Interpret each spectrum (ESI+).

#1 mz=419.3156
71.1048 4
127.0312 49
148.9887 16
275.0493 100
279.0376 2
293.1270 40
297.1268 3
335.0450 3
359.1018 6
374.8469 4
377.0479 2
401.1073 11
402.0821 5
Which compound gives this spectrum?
Best ion formula, uncertain: C26H43O4+. This scan alone may not settle the call. Much of the strong signal is not assigned to this ion. Observed at 4.4 min.

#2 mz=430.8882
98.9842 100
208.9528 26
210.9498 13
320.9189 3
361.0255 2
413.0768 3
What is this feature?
Likely inorganic or metal-containing ion. Estimated probability 0.80. Observed at 4.4 min.

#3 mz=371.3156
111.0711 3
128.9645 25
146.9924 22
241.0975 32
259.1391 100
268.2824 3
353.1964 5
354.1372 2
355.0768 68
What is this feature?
Ion formula C22H43O4+; adduct and structure open. This scan alone may not settle the call. Much of the strong signal is not assigned to this ion. Observed at 4.4 min.

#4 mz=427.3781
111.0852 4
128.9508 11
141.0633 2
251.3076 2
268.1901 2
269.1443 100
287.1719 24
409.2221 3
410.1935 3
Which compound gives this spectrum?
Ion formula C26H51O4+; adduct and structure open. This scan alone may not settle the call. Much of the strong signal is not assigned to this ion. Observed at 4.5 min.

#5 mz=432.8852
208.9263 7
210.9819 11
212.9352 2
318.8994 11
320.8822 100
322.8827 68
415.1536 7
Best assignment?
Likely inorganic or metal-containing ion. This scan alone may not settle the call. Estimated probability 0.78. Observed at 4.5 min.

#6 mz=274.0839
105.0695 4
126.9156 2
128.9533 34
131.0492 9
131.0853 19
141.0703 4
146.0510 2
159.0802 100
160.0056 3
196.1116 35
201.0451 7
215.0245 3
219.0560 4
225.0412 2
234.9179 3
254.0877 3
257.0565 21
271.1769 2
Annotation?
Best ion formula, uncertain: C11H17NO5P+. Estimated probability 0.50. Observed at 4.5 min.
Assigned peaks: 105.0695 C8H9+; 131.0492 C9H7O+; 131.0853 C10H11+; 141.0703 C11H9+; 257.0565 C11H14O5P+ (loss of NH3)

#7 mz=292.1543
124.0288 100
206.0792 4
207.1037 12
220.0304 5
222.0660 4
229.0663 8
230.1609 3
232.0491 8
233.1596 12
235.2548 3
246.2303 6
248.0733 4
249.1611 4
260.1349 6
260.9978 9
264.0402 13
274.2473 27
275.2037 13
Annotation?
Best ion formula, uncertain: C16H22NO4+. This scan alone may not settle the call. Much of the strong signal is not assigned to this ion. Observed at 4.6 min.

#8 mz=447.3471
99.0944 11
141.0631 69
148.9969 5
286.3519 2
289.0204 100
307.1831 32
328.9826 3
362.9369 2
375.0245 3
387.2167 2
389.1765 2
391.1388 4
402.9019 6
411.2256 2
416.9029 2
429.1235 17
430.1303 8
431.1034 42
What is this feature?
Best ion formula, uncertain: C28H47O4+. This scan alone may not settle the call. Much of the strong signal is not assigned to this ion. Observed at 4.6 min.

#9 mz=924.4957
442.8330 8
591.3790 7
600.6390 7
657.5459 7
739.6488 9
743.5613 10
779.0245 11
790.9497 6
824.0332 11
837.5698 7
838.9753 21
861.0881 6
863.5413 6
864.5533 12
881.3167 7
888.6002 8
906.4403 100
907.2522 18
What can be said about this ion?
Best ion formula, uncertain: C47H74NO17+. Much of the strong signal is not assigned to this ion. Observed at 4.7 min.

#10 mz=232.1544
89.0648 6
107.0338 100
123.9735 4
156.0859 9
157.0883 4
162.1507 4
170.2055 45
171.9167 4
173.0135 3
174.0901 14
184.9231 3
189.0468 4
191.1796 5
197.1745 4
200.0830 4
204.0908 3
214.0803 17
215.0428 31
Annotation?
Best ion formula, uncertain: C11H22NO4+. Observed at 4.7 min.

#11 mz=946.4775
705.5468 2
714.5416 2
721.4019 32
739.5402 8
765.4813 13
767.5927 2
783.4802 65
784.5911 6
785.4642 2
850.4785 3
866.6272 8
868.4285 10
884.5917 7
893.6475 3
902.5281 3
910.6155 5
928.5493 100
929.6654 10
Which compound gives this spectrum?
Best ion formula, uncertain: C47H73NNaO17+. Estimated probability 0.56. Observed at 4.7 min.
Assigned peaks: 721.4019 C35H61O15+; 783.4802 C41H69NO13+•; 868.4285 C41H67NNaO17+ (loss of C6H6)

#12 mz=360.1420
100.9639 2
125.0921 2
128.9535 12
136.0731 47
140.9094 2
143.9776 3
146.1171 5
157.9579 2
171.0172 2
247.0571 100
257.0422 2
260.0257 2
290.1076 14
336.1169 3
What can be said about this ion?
Ion C17H23NNaO6+, likely [M+Na]+ of C17H23NO6; structure open. Estimated probability 0.74. Observed at 4.7 min.
Assigned peaks: 136.0731 C6H11NNaO+; 146.1171 C7H16NO2+; 247.0571 C11H12NaO5+
Possible structures for C17H23NO6 [M+Na]+ (probability): COc1cc(C=CC(=O)O)cc(OC)c1OC(=O)CCCCCN (in silico) 16%; other 84%

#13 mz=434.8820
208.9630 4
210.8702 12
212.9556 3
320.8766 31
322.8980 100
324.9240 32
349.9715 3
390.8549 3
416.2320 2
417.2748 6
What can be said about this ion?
Likely inorganic or metal-containing ion. Estimated probability 0.65. Observed at 4.8 min.

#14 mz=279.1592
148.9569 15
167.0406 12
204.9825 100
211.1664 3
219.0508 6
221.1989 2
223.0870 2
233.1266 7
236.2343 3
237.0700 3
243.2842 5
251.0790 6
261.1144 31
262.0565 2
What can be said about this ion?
Ion formula C16H23O4+; adduct and structure open. This scan alone may not settle the call. Much of the strong signal is not assigned to this ion. Observed at 5.0 min.

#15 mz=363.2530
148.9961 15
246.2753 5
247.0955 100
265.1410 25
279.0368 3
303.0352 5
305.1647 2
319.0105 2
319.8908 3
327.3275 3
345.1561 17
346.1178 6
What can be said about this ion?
Best ion formula, uncertain: C22H35O4+. This scan alone may not settle the call. Much of the strong signal is not assigned to this ion. Observed at 5.0 min.

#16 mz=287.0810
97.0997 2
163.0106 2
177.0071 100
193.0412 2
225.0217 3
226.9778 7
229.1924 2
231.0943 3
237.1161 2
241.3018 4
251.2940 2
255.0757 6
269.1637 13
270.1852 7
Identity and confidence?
Best ion formula, uncertain: C9H21O6P2+. This scan alone may not settle the call. Estimated probability 0.70. Observed at 5.0 min.
Assigned peaks: 177.0071 C2H11O5P2+
Possible structures for C9H20O6P2 [M+H]+ (probability): CCC1(COP(C)(=O)OC)COP(C)(=O)OC1 25%; other 75%

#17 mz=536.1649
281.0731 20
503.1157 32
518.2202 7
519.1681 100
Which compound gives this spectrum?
Likely siloxane background ion. This scan alone may not settle the call. Estimated probability 0.93. Observed at 5.0 min.

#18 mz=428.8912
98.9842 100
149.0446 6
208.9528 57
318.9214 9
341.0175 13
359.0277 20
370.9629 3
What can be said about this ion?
Likely Tris(1,3-dichloro-2-propyl) phosphate, O=P(OC(CCl)CCl)(OC(CCl)CCl)OC(CCl)CCl or a close isomer (C9H15Cl6O4P, [M+H]+). Estimated probability 0.77. Observed at 5.1 min.
Assigned peaks: 208.9528 C3H8Cl2O4P+
Possible structures for C9H15Cl6O4P [M+H]+ (probability): Tris(1,3-dichloro-2-propyl) phosphate, O=P(OC(CCl)CCl)(OC(CCl)CCl)OC(CCl)CCl 40%; other 60%

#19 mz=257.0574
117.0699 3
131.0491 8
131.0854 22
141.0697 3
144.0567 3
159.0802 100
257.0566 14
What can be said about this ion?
Mass differences fit H3PO4 to 159.0802. Ranked ion formulas (unconfirmed): C11H14O5P+, score 0.61; C12H14ClO4+, score 0.31. Top candidate: [M+H]+ of C11H13O5P. Assuming C11H14O5P+: main product ions: 159.0802 C11H11O+, 131.0854 C10H11+, 131.0491 C9H7O+. Observed at 5.2 min.

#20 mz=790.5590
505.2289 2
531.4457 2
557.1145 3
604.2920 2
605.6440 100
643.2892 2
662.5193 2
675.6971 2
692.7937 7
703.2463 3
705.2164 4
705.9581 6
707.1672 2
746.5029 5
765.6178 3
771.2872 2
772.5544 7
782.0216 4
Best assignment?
Best ion formula, uncertain: C42H81NO10P+. Much of the strong signal is not assigned to this ion. Observed at 5.3 min.

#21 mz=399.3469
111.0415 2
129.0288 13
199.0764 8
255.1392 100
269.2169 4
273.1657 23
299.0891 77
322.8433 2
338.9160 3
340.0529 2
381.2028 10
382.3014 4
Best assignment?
Ion formula C24H47O4+; adduct and structure open. This scan alone may not settle the call. Much of the strong signal is not assigned to this ion. Observed at 5.3 min.

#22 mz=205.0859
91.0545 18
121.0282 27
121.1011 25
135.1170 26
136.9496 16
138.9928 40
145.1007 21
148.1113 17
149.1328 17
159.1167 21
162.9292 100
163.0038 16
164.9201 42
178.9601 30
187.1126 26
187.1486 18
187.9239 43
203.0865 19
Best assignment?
Ion formula C12H13O3+; adduct and structure open. This scan alone may not settle the call. Observed at 5.3 min.

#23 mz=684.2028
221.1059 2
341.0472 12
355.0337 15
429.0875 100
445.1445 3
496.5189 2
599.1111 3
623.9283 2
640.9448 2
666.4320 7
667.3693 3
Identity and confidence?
Likely siloxane background ion. This scan alone may not settle the call. Estimated probability 0.93. Observed at 5.4 min.

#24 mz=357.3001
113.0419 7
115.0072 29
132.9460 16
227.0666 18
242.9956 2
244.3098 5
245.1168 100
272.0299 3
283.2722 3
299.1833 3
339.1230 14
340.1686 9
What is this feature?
Ion formula C21H41O4+; adduct and structure open. This scan alone may not settle the call. Much of the strong signal is not assigned to this ion. Observed at 5.4 min.

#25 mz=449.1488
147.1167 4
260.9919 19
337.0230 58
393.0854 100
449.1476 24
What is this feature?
Best ion formula, uncertain: C19H31O8P2+. This scan alone may not settle the call. Estimated probability 0.71. Observed at 5.4 min.
Assigned peaks: 260.9919 C5H11O8P2+; 337.0230 C11H15O8P2+; 393.0854 C15H23O8P2+ (loss of C4H8); 449.1476 C19H31O8P2+ (precursor)
Possible structures for C19H30O8P2 [M+H]+ (probability): CC(C)(C)c1ccc(OP2(=O)OCC3(COP(=O)(O)OC3)CO2)c(C(C)(C)C)c1 32%; other 68%

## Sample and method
Sample origin: Homo sapiens
Instrument: LTQ Orbitrap Velos
Preparation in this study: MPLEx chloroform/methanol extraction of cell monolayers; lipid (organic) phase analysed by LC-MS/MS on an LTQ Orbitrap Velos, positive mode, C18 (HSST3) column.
Sample: extract: MPLEx chloroform/methanol, organic phase (lipids); material: cultured lung cells, lipid extract; method: lipidomics LC-MS/MS, positive mode, C18 column, LTQ Orbitrap Velos; treatment: pandemic H1N1 influenza virus (Cal04); time: 24 h; strain: Calu-3
Title: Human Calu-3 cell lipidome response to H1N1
